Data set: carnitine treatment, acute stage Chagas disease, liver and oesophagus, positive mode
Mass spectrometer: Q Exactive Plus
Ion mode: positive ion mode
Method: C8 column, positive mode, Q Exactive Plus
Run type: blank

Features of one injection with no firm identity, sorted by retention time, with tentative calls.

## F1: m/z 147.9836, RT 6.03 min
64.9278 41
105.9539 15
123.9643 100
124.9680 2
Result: Likely inorganic or metal-containing ion.

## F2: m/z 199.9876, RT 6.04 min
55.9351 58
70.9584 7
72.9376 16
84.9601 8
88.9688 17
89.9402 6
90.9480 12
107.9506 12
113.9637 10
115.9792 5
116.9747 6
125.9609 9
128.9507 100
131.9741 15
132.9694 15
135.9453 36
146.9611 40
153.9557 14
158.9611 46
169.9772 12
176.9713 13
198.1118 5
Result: Likely inorganic or metal-containing ion.

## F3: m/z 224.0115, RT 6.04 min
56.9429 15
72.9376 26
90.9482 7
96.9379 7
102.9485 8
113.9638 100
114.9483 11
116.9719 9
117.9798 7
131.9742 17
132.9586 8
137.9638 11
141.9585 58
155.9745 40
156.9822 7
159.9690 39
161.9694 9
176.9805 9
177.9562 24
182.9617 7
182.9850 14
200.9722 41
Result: Likely inorganic or metal-containing ion.

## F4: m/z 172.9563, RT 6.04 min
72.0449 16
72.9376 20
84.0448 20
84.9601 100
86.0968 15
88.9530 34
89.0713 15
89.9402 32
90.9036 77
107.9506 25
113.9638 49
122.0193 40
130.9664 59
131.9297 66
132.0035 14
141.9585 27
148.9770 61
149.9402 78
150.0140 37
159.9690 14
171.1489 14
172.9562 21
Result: Likely inorganic or metal-containing ion.

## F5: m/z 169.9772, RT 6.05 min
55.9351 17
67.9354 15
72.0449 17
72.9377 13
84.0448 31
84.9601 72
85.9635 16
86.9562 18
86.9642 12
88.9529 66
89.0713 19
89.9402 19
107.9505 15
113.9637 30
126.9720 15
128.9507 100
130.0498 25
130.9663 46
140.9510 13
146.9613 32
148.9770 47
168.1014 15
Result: Likely inorganic or metal-containing ion.

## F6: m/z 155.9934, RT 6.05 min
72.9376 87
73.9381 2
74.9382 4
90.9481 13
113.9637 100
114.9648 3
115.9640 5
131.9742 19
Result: Likely inorganic or metal-containing ion.

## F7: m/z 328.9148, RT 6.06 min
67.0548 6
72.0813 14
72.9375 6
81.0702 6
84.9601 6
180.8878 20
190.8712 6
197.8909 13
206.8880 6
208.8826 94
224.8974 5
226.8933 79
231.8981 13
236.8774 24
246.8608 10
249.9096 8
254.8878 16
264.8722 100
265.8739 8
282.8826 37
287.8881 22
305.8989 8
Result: Likely inorganic or metal-containing ion.

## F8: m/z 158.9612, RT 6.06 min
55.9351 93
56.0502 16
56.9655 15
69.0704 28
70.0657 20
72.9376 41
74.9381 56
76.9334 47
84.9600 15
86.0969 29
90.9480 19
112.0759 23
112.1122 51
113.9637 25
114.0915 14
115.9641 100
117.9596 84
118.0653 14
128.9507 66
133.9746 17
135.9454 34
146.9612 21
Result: Likely inorganic or metal-containing ion.
